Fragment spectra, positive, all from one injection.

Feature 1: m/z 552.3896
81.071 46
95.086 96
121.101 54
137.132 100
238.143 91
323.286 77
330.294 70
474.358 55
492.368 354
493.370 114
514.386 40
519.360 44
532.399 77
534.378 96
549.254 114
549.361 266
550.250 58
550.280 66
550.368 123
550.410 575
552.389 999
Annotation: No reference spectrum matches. No confident formula. Neutral losses: H2O to 534.378, C2H4O2 to 492.368. Low-mass fragments fit 95.086 C7H11+, 81.071 C6H9+. Eluted at 10.0 min.

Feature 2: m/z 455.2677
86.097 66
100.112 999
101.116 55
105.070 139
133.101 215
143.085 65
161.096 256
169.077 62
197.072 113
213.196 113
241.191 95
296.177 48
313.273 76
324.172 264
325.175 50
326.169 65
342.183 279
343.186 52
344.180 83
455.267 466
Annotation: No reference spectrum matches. Tentative formulas, best first: C22H39N4O4S+ (score 0.08, explains 93%). Low-mass fragments fit 105.070 C8H9+, 100.112 C6H14N+, 86.097 C5H12N+. Eluted at 9.9 min.

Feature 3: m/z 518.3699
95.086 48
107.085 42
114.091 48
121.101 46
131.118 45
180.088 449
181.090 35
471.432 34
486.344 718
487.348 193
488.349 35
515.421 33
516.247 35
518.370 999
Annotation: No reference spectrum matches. No confident formula. Neutral losses: CH4O to 486.344. Low-mass fragments fit 107.085 C8H11+, 95.086 C7H11+. Eluted at 9.8 min.

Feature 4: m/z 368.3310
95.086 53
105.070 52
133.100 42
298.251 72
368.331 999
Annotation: Best ion formula, uncertain: C26H42N+. Eluted at 9.9 min.
Annotated peaks: m/z 95.086 C7H11+ | m/z 105.070 C8H9+ | m/z 298.251 C21H32N+ (loss of C5H10) | m/z 368.331 precursor

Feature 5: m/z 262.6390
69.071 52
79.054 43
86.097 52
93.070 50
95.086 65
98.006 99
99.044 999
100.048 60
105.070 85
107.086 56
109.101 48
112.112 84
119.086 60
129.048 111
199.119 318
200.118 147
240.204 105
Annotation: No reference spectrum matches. No confident formula. Eluted at 9.9 min.

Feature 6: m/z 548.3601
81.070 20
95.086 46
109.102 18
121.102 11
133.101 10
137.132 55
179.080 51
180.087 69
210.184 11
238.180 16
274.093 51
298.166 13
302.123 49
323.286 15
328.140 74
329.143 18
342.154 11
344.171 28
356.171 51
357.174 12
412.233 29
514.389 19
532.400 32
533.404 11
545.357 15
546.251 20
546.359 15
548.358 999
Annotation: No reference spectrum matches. Tentative formulas, best first: C31H50NO7+ (score 0.25, explains 73%). Low-mass fragments fit 109.102 C8H13+, 95.086 C7H11+, 81.070 C6H9+. Eluted at 9.9 min.

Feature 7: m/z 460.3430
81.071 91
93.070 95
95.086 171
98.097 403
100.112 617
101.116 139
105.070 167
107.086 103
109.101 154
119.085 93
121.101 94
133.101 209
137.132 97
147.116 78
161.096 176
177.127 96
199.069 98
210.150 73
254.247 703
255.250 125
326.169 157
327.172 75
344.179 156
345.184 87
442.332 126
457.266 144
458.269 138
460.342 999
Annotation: Best ion formula, uncertain: C28H46NO4+. Eluted at 10.0 min.
Annotated peaks: m/z 81.071 C6H9+ | m/z 93.070 C7H9+ | m/z 95.086 C7H11+ | m/z 98.097 C6H12N+ | m/z 100.112 C6H14N+ | m/z 105.070 C8H9+ | m/z 107.086 C8H11+ | m/z 109.101 C8H13+ | m/z 119.085 C9H11+ | m/z 147.116 C11H15+ | m/z 161.096 C11H13O+ | m/z 177.127 C12H17O+ | m/z 210.150 C12H20NO2+ | m/z 254.247 C16H32NO+ | m/z 442.332 C28H44NO3+ (loss of H2O) | m/z 460.342 precursor

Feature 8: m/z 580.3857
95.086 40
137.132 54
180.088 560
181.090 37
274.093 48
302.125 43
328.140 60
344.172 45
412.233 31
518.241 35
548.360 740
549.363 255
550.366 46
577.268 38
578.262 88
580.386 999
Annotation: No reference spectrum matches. Tentative formulas, best first: C32H54NO8+ (score 0.42, explains 78%). Neutral losses: CH4O to 548.360. Low-mass fragments fit 95.086 C7H11+. Eluted at 9.8 min.

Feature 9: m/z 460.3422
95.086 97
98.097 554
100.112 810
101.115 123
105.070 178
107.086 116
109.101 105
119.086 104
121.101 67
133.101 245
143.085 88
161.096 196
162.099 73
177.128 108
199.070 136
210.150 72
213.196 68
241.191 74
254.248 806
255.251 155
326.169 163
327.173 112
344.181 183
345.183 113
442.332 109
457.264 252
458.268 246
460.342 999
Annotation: Best ion formula, uncertain: C28H46NO4+. Eluted at 10.0 min.
Annotated peaks: m/z 95.086 C7H11+ | m/z 98.097 C6H12N+ | m/z 100.112 C6H14N+ | m/z 105.070 C8H9+ | m/z 107.086 C8H11+ | m/z 109.101 C8H13+ | m/z 119.086 C9H11+ | m/z 143.085 C11H11+ | m/z 161.096 C11H13O+ | m/z 177.128 C12H17O+ | m/z 210.150 C12H20NO2+ | m/z 254.248 C16H32NO+ | m/z 442.332 C28H44NO3+ (loss of H2O) | m/z 460.342 precursor

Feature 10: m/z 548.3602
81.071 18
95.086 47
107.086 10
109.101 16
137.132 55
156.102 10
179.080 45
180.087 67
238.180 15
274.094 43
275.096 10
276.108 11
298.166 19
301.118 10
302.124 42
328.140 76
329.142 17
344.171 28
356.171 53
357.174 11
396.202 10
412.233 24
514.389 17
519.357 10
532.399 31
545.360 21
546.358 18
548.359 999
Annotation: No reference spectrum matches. Tentative formulas, best first: C31H50NO7+ (score 0.22, explains 77%). Low-mass fragments fit 109.101 C8H13+, 107.086 C8H11+, 95.086 C7H11+, 81.071 C6H9+. Eluted at 9.9 min.

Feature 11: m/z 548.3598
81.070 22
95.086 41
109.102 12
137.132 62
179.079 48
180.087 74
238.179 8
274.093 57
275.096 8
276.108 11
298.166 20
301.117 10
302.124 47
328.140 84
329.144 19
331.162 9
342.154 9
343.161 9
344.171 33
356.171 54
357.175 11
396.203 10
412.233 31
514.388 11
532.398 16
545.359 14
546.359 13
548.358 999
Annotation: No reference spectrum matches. Tentative formulas, best first: C31H50NO7+ (score 0.38, explains 84%). Low-mass fragments fit 109.102 C8H13+, 95.086 C7H11+, 81.070 C6H9+. Eluted at 9.8 min.

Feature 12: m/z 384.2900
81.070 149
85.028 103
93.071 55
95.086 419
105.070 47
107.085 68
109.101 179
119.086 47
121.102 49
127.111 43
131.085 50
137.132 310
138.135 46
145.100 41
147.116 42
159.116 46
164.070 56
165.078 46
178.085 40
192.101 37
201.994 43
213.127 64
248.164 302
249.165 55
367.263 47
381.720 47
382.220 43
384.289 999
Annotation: Likely formula C25H37NO2 ([M+H]+, ion C25H38NO2+). Eluted at 9.9 min.
Annotated peaks: m/z 81.070 C6H9+ | m/z 85.028 C4H5O2+ | m/z 93.071 C7H9+ | m/z 95.086 C7H11+ | m/z 105.070 C8H9+ | m/z 107.085 C8H11+ | m/z 109.101 C8H13+ | m/z 119.086 C9H11+ | m/z 127.111 C8H15O+ | m/z 131.085 C10H11+ | m/z 145.100 C11H13+ | m/z 147.116 C11H15+ | m/z 159.116 C12H15+ | m/z 164.070 C9H10NO2+ | m/z 178.085 C10H12NO2+ | m/z 192.101 C11H14NO2+ (loss of C14H24) | m/z 213.127 C15H17O+ (loss of C10H21NO) | m/z 248.164 C15H22NO2+ (loss of C10H16) | m/z 367.263 C25H35O2+ (loss of NH3) | m/z 384.289 precursor

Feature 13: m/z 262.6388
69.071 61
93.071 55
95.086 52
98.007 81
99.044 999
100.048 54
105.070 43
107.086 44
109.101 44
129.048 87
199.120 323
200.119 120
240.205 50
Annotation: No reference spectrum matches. No confident formula. Eluted at 9.9 min.

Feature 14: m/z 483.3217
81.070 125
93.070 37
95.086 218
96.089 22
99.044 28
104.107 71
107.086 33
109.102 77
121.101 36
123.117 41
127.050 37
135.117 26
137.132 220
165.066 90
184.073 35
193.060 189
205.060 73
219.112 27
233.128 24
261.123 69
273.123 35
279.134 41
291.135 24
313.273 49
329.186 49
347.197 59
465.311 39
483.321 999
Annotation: Best ion formula, uncertain: C29H43N2O4+. Eluted at 10.1 min.
Annotated peaks: m/z 81.070 C6H9+ | m/z 93.070 C7H9+ | m/z 95.086 C7H11+ | m/z 99.044 C5H7O2+ | m/z 104.107 C5H14NO+ | m/z 107.086 C8H11+ | m/z 109.102 C8H13+ | m/z 127.050 C5H7N2O2+ | m/z 165.066 C8H9N2O2+ | m/z 193.060 C9H9N2O3+ | m/z 205.060 C10H9N2O3+ | m/z 219.112 C12H15N2O2+ | m/z 233.128 C13H17N2O2+ | m/z 261.123 C14H17N2O3+ | m/z 273.123 C15H17N2O3+ | m/z 279.134 C14H19N2O4+ | m/z 291.135 C15H19N2O4+ (loss of C14H24) | m/z 313.273 C19H37O3+ (loss of C10H6N2O) | m/z 329.186 C19H25N2O3+ (loss of C10H18O) | m/z 347.197 C19H27N2O4+ (loss of C10H16) | m/z 465.311 C29H41N2O3+ (loss of H2O) | m/z 483.321 precursor

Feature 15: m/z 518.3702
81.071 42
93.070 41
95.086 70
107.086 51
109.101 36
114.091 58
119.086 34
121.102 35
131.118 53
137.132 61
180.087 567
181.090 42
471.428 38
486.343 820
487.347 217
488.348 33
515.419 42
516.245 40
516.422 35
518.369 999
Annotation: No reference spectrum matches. No confident formula. Neutral losses: CH4O to 486.343. Low-mass fragments fit 107.086 C8H11+, 95.086 C7H11+, 93.070 C7H9+, 81.071 C6H9+. Eluted at 9.8 min.

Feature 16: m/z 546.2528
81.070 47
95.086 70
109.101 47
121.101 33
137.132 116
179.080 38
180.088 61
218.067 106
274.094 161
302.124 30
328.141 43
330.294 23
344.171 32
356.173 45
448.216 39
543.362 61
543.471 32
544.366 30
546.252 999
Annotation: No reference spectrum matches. Tentative formulas, best first: C26H44NO7S2+ (score 0.08, explains 85%). Low-mass fragments fit 109.101 C8H13+, 95.086 C7H11+, 81.070 C6H9+. Eluted at 10.0 min.

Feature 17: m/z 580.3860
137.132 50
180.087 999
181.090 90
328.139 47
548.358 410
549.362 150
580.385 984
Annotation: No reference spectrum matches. Tentative formulas, best first: C32H54NO8+ (score 0.27, explains 92%). Neutral losses: CH4O to 548.358. Eluted at 9.9 min.

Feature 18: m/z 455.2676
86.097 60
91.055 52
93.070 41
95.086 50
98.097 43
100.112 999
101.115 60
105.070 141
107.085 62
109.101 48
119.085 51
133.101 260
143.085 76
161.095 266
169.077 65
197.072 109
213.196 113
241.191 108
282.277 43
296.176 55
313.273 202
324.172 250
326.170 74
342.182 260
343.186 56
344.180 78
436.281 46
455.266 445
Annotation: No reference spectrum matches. Tentative formulas, best first: C22H39N4O4S+ (score 0.08, explains 93%). Low-mass fragments fit 119.085 C9H11+, 107.085 C8H11+, 105.070 C8H9+, 100.112 C6H14N+, 91.055 C7H7+, 86.097 C5H12N+. Eluted at 9.8 min.

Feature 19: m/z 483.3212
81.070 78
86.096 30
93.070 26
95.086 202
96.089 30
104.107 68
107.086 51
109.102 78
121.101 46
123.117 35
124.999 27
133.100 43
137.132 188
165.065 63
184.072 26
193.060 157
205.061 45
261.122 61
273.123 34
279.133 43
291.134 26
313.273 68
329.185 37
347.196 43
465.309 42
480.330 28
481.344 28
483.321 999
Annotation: Best ion formula, uncertain: C29H43N2O4+. Eluted at 10.0 min.
Annotated peaks: m/z 81.070 C6H9+ | m/z 86.096 C5H12N+ | m/z 93.070 C7H9+ | m/z 95.086 C7H11+ | m/z 104.107 C5H14NO+ | m/z 107.086 C8H11+ | m/z 109.102 C8H13+ | m/z 165.065 C8H9N2O2+ | m/z 193.060 C9H9N2O3+ | m/z 205.061 C10H9N2O3+ | m/z 261.122 C14H17N2O3+ | m/z 273.123 C15H17N2O3+ | m/z 279.133 C14H19N2O4+ | m/z 291.134 C15H19N2O4+ (loss of C14H24) | m/z 313.273 C19H37O3+ (loss of C10H6N2O) | m/z 329.185 C19H25N2O3+ (loss of C10H18O) | m/z 347.196 C19H27N2O4+ (loss of C10H16) | m/z 465.309 C29H41N2O3+ (loss of H2O) | m/z 483.321 precursor

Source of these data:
Species: Tethya (sponge)
Preparation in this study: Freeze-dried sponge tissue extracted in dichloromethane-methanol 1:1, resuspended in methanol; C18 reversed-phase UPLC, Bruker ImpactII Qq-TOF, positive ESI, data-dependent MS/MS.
Run details: extract: dichloromethane-methanol (1:1); setting: Solomon Islands; method: C18 reversed phase, positive ESI, Bruker ImpactII Qq-TOF; material: frozen sponge tissue
Title: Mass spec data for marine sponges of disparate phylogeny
